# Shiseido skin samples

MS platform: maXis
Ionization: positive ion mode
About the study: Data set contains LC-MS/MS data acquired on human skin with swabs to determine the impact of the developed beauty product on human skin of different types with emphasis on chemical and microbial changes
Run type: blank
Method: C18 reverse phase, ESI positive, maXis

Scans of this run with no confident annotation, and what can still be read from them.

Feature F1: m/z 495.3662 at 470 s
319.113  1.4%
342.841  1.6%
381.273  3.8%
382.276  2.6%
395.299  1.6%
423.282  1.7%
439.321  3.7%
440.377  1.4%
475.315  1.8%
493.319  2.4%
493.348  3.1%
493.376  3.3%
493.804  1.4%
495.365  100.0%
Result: Composition C27H52NaO6+; not identified further. Another ion of the same compound would help confirm this.

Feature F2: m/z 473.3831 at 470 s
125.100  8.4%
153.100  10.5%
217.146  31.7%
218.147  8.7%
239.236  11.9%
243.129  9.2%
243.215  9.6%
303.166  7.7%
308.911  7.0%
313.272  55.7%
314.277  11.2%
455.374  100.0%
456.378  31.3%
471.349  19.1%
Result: Neutral losses: H2O to 455.374. Ion formula probably C27H53O6+.

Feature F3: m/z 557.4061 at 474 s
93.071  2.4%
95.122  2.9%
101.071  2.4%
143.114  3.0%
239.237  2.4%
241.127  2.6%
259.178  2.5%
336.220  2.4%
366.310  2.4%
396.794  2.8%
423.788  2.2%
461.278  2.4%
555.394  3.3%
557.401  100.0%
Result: Ion formula probably C29H58NaO8+. Another ion of the same compound would help confirm this.

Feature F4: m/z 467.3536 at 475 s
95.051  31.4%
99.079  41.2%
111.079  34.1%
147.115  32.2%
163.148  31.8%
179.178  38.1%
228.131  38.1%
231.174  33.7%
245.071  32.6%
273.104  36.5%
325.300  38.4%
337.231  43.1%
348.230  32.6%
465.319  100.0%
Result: Ion formula probably C31H47O3+. A better scan would help confirm this. Much of the strong signal is not assigned to this ion.

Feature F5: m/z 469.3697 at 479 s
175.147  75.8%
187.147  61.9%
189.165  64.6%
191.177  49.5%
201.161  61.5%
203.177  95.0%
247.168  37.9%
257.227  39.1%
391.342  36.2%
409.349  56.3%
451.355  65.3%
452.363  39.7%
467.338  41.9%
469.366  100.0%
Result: Neutral losses: H2O to 451.355, C2H4O2 to 409.349. Ion formula probably C31H49O3+. Estimated probability 0.86.
Possible structures for C31H48O3 [M+H]+ (probability): methyl betulonate, C=C(C)C1CCC2(C(=O)OC)CCC3(C)C(CCC4C5(C)CCC(=O)C(C)(C)C5CCC43C)C12, p=15% | COC(=O)C12CCC(C)(C)CC1C1=CCC3C4(C)CC=CC(C)(C)C4CCC3(C)C1(C)CC2O, p=4% | other, p=81%

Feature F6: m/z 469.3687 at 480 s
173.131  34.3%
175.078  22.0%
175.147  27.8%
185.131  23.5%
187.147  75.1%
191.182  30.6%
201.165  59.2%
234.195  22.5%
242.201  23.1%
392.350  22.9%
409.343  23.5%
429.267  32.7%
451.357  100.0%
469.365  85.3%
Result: Neutral losses: H2O to 451.357. Ion formula probably C31H49O3+. Estimated probability 0.81.

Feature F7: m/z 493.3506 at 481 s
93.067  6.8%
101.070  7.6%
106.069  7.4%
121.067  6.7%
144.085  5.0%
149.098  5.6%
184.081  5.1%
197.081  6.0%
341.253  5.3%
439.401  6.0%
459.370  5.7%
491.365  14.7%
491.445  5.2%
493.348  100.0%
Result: Small ions: 101.070 C4H9N2O+.

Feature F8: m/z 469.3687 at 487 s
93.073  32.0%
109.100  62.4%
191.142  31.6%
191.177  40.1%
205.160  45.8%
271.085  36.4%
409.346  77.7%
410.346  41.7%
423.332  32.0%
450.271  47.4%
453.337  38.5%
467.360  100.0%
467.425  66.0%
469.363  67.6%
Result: Neutral losses: C2H4O2 to 409.346. Ion formula probably C31H49O3+. A better scan would help confirm this.

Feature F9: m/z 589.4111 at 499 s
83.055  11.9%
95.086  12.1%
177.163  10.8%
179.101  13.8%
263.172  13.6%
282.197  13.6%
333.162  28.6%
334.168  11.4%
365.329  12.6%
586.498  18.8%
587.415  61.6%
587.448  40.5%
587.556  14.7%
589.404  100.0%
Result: Small ions: 95.086 C7H11+.

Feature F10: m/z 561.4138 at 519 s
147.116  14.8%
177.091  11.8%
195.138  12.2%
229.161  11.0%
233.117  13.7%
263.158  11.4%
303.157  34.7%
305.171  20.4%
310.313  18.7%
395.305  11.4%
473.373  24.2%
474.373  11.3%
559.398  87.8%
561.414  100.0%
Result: Ranked ion formulas (unconfirmed): C29H57N2O8+ (84% of fragment height).

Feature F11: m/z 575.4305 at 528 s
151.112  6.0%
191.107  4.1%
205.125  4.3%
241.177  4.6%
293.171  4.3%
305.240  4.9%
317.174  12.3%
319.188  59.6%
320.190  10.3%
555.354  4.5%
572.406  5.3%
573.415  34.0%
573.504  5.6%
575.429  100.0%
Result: Ion formula probably C35H59O6+. Estimated probability 0.54.

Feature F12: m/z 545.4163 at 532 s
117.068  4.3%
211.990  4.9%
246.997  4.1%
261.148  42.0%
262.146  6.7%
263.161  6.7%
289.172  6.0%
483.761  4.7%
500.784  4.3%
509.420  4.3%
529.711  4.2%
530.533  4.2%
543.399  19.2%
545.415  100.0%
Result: Ranked ion formulas (unconfirmed): C29H57N2O7+ (74% of fragment height).

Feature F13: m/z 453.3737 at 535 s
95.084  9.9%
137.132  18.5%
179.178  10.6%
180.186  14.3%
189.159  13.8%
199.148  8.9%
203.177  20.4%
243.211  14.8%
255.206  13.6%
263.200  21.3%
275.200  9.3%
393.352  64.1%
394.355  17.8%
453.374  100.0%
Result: Neutral losses: C2H4O2 to 393.352. Fragment formulas: 393.352 C29H45+, 263.200 C17H27O2+, 243.211 C18H27+, 179.178 C13H23+, 137.132 C10H17+, 95.084 C7H11+. Ion formula probably C31H49O2+. Estimated probability 0.76.

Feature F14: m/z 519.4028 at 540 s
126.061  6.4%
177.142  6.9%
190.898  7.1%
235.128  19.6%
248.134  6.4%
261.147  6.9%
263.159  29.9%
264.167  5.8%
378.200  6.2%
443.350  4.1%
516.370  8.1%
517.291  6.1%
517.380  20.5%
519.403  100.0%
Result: Ion formula probably C30H56NaO5+. A better scan would help confirm this.

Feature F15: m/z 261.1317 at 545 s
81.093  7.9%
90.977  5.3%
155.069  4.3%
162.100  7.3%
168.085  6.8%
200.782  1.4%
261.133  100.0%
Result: Ion formula probably C10H22NaO6+. Another ion of the same compound would help confirm this.

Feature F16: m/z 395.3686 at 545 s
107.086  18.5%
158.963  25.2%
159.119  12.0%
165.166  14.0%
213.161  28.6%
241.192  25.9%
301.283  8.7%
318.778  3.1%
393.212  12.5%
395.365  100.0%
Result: Small ions: 165.166 C12H21+, 107.086 C8H11+.

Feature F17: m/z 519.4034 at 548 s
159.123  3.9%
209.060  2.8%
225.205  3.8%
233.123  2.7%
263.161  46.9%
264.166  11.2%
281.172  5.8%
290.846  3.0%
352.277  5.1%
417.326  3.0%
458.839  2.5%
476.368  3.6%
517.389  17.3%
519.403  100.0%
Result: Ion C30H56NaO5+, likely [M+Na]+ of C30H56O5; structure open. A better scan would help confirm this. Estimated probability 0.89.

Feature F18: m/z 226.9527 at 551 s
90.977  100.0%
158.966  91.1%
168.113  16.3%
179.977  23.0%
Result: Reads as inorganic or metal-containing ion. Estimated probability 0.80.

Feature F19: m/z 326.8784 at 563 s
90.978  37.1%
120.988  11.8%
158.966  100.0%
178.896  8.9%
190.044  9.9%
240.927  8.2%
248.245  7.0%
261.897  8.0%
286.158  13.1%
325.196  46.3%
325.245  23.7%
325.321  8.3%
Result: Reads as inorganic or metal-containing ion. A better scan would help confirm this. Estimated probability 0.76.

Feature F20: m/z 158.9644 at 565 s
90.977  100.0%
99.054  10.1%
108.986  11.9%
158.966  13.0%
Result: Reads as salt cluster ion (C2H2O4Na3+). Estimated probability 0.97.

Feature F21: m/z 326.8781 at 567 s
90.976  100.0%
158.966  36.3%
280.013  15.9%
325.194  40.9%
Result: Reads as salt cluster ion (C2H6O6Cl2Na4K+). A better scan would help confirm this. Estimated probability 0.94.

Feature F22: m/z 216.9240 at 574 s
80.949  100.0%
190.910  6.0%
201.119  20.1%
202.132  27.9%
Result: Reads as salt cluster ion (C2O2ClF3Na3+). A better scan would help confirm this. Estimated probability 0.95.

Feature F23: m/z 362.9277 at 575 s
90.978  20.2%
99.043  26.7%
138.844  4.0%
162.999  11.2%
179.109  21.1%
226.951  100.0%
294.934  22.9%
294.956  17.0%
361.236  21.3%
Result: Reads as inorganic or metal-containing ion. A better scan would help confirm this. Estimated probability 0.75.

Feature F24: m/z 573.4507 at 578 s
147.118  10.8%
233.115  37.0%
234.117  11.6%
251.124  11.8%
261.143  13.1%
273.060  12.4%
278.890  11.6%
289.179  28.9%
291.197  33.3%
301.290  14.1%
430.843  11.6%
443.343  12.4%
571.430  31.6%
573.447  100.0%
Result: Ion formula probably C36H61O5+.

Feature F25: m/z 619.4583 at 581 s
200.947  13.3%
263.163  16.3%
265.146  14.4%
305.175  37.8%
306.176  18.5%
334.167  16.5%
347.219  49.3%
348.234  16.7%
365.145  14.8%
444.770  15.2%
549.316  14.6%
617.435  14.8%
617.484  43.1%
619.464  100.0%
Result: Fragments: 347.219 C21H31O4+, 305.175 C18H25O4+, 265.146 C15H21O4+, 263.163 C16H23O3+. Ion formula probably C37H63O7+.

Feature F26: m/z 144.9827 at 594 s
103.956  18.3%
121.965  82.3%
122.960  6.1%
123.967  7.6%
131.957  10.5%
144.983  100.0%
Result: Ion formula probably C5H2N2NaS+. A better scan would help confirm this. Much of the strong signal is not assigned to this ion.
